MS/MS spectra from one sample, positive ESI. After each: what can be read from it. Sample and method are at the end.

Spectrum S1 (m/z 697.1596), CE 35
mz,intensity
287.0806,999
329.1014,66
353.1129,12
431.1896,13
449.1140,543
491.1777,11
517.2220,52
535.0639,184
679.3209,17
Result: Best ion formula, uncertain: C30H33O19+. Some main peaks are unassigned, so the spectrum may be mixed. Observed at 37.8 min.

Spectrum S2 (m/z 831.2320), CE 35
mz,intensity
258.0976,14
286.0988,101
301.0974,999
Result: Best ion formula, uncertain: C39H43O20+. A better scan would help confirm this. Some main peaks are unassigned, so the spectrum may be mixed. Observed at 37.8 min.

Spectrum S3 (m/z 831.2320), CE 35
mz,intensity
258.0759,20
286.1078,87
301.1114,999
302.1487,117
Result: Best ion formula, uncertain: C39H43O20+. A better scan would help confirm this. Observed at 37.8 min.

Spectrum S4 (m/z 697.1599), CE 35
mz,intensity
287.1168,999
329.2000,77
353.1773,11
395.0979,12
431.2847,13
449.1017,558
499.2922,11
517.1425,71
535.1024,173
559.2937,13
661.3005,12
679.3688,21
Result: Best ion formula, uncertain: C30H33O19+. A better scan would help confirm this. Some main peaks are unassigned, so the spectrum may be mixed. Observed at 37.8 min.

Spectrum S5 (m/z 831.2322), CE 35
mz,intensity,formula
258.1258,17,
286.0840,87,
301.1060,999,C17H17O5+
Result: Best ion formula, uncertain: C39H43O20+. A better scan would help confirm this. Observed at 37.9 min.
Ranked candidates for C39H43O20 [M]+: Alatanin 2, COc1cc(-c2[o+]c3cc(O)cc(O)c3cc2OC2OC(COC3OC(CO)C(O)C(O)C3O)C(OC(=O)C=Cc3cc(OC)c(O)c(OC)c3)C(O)C2O)ccc1O: 17%; not listed: 83%

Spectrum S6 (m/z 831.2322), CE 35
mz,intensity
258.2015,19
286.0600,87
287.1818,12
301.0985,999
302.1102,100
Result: Best ion formula, uncertain: C39H43O20+. A better scan would help confirm this. Observed at 37.9 min.

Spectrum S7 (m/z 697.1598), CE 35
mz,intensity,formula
287.0964,999,C9H19O10+
329.1761,64,C20H25O4+
353.2263,11,
431.2033,17,
449.1218,543,C25H21O8+
517.1937,73,
534.4147,18,
535.2100,167,
678.3455,13,
679.2556,35,
Result: [M+H]+ of C30H32O19; probably Kaempferol 3-(6''-malonylglucoside)-7-glucoside, O=C(O)CC(=O)OCC1OC(Oc2c(-c3ccc(O)cc3)oc3cc(OC4OC(CO)C(O)C(O)C4O)cc(O)c3c2=O)C(O)C(O)C1O or a near isomer. A better scan would help confirm this. Observed at 37.9 min.
Ranked candidates for C30H32O19 [M+H]+: Kaempferol 3-(6''-malonylglucoside)-7-glucoside, O=C(O)CC(=O)OCC1OC(Oc2c(-c3ccc(O)cc3)oc3cc(OC4OC(CO)C(O)C(O)C4O)cc(O)c3c2=O)C(O)C(O)C1O: 14%; not listed: 86%

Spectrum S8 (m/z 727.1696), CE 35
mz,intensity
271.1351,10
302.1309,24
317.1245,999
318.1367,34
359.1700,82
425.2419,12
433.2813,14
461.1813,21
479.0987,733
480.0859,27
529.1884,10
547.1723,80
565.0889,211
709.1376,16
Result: Tentative formulas, best first: C25H36N4O19P+ (score 0.25, explains 97%). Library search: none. Observed at 37.9 min.

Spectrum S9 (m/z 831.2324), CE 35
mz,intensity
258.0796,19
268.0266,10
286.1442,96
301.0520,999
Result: Best ion formula, uncertain: C39H43O20+. A better scan would help confirm this. Observed at 37.9 min.

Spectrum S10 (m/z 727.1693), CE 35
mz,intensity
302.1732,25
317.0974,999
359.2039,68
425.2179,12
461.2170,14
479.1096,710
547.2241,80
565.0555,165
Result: Tentative formulas, best first: C25H36N4O19P+ (score 0.18, explains 100%). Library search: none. Observed at 37.9 min.

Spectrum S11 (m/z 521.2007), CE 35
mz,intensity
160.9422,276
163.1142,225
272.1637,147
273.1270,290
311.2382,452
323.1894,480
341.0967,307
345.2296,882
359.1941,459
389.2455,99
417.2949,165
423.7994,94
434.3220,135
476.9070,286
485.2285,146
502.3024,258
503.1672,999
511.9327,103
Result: Tentative formulas, best first: C20H34N4O10P+ (score 0.11, explains 54%). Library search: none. Observed at 37.9 min.

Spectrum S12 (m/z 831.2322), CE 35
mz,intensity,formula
258.1826,15,
286.1455,110,
301.0924,999,C13H17O8+
Result: Best ion formula, uncertain: C39H43O20+. A better scan would help confirm this. Observed at 37.9 min.
Ranked candidates: Alatanin 2, COc1cc(-c2[o+]c3cc(O)cc(O)c3cc2OC2OC(COC3OC(CO)C(O)C(O)C3O)C(OC(=O)C=Cc3cc(OC)c(O)c(OC)c3)C(O)C2O)ccc1O as [M]+: 17%; COc1cc(-c2oc3cc(=O)cc(O)c-3cc2OC2OC(COC3OC(CO)C(O)C(O)C3O)C(OC(=O)C=Cc3cc(OC)c(O)c(OC)c3)C(O)C2O)ccc1O as [M+H]+: 3%; not listed: 80%

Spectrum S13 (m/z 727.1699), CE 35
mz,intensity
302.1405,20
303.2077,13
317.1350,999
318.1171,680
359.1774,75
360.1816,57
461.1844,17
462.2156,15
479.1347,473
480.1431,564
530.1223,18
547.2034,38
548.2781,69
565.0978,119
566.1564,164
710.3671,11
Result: Tentative formulas, best first: C25H36N4O19P+ (score 0.28, explains 94%). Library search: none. Observed at 37.9 min.

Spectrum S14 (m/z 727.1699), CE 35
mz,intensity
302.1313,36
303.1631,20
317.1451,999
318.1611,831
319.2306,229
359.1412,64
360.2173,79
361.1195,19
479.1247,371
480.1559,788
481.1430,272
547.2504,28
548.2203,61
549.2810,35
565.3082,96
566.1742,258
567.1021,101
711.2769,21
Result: Tentative formulas, best first: C25H36N4O19P+ (score 0.26, explains 88%). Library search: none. Observed at 37.9 min.

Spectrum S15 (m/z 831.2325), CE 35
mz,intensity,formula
258.0591,13,
286.0660,100,
301.0930,999,C13H17O8+
Result: Best ion formula, uncertain: C39H43O20+. A better scan would help confirm this. Observed at 38.0 min.
Ranked candidates: Alatanin 2, COc1cc(-c2[o+]c3cc(O)cc(O)c3cc2OC2OC(COC3OC(CO)C(O)C(O)C3O)C(OC(=O)C=Cc3cc(OC)c(O)c(OC)c3)C(O)C2O)ccc1O as [M]+: 17%; COc1cc(-c2oc3cc(=O)cc(O)c-3cc2OC2OC(COC3OC(CO)C(O)C(O)C3O)C(OC(=O)C=Cc3cc(OC)c(O)c(OC)c3)C(O)C2O)ccc1O as [M+H]+: 3%; not listed: 80%

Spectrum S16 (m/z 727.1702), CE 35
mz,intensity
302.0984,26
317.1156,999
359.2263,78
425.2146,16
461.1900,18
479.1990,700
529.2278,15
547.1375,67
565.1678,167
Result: Tentative formulas, best first: C25H36N4O19P+ (score 0.27, explains 100%). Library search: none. Observed at 38.0 min.

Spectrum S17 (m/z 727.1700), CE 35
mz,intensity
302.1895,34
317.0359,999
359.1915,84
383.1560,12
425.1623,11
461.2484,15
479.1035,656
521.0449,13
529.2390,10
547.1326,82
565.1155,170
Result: Precursor loses C6H10O5 to 565.1155. Tentative formulas, best first: C23H41N2O20P2+ (score 0.17, explains 100%). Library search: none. Observed at 38.0 min.

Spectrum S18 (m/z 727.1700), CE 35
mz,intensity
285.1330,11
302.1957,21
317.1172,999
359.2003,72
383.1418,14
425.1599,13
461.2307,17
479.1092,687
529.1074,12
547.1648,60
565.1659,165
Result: Tentative formulas, best first: C25H36N4O19P+ (score 0.37, explains 100%). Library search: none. Observed at 38.0 min.

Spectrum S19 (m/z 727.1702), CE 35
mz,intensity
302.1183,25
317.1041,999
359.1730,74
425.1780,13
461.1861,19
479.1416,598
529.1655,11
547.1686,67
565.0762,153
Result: Tentative formulas, best first: C25H36N4O19P+ (score 0.31, explains 100%). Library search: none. Observed at 38.1 min.

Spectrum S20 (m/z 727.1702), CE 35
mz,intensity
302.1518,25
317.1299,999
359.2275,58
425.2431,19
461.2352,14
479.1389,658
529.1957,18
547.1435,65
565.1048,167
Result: Tentative formulas, best first: C25H36N4O19P+ (score 0.17, explains 100%). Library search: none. Observed at 38.1 min.

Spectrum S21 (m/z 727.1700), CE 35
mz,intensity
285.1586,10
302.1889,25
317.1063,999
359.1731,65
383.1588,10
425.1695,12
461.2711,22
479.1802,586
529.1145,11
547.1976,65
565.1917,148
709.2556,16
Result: Tentative formulas, best first: C23H41N2O20P2+ (score 0.17, explains 96%). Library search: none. Observed at 38.2 min.

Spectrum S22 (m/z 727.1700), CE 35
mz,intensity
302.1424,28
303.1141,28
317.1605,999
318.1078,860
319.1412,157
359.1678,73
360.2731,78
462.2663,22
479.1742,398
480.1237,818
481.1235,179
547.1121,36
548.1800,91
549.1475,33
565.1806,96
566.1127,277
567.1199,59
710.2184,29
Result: Tentative formulas, best first: C25H36N4O19P+ (score 0.25, explains 94%). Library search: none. Observed at 38.2 min.

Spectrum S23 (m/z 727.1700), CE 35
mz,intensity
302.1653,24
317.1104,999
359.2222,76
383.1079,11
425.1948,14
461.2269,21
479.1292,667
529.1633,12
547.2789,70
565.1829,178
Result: Tentative formulas, best first: C25H36N4O19P+ (score 0.37, explains 92%). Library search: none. Observed at 38.2 min.

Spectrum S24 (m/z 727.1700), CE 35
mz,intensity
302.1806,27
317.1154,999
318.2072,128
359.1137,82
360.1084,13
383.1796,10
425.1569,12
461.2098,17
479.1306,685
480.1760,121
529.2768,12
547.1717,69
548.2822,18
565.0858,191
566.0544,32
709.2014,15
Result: Tentative formulas, best first: C25H36N4O19P+ (score 0.17, explains 92%). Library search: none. Observed at 38.2 min.

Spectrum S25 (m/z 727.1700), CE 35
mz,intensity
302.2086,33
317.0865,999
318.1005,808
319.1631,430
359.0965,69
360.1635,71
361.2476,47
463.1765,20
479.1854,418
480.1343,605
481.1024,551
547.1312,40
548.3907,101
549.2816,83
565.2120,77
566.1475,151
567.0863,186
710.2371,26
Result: Tentative formulas, best first: C25H36N4O19P+ (score 0.22, explains 91%). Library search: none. Observed at 38.2 min.

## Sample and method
Listed for the study as a whole: Petroselinum crispum, blank sample
Mass spectrometer: LTQ-FT (Thermo Fisher Scientific)
Sample: tissue: shoot; treatment: cultivation shelf grown, 34S labeled; organism: Petroselinum crispum; cultivar: Paramount
Dataset: LC-MS analysis of parsley
